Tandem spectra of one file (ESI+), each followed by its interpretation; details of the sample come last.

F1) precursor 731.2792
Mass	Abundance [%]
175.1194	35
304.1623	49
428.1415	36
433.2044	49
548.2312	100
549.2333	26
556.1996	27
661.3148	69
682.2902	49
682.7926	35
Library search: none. Formula: undetermined. It comes off at 3.1 min.

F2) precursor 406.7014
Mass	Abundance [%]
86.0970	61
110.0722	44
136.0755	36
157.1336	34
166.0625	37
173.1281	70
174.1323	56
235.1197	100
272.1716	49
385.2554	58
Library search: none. Formula: undetermined. Small ions: 86.0970 C5H12N+. It comes off at 3.1 min.

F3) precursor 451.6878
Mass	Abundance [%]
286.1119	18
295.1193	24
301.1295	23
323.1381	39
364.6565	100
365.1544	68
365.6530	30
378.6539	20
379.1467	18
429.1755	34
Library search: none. Formula: undetermined. It comes off at 3.1 min.

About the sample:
Sample origin: Homo sapiens
Mass spectrometer: maXis
Preparation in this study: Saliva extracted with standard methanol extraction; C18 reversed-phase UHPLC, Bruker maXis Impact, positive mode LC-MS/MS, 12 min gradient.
Material: saliva
Extract: methanol
Time: time point 1
Treatment: before tooth brushing
Title: SEED - Saliva Metabolomics
MassIVE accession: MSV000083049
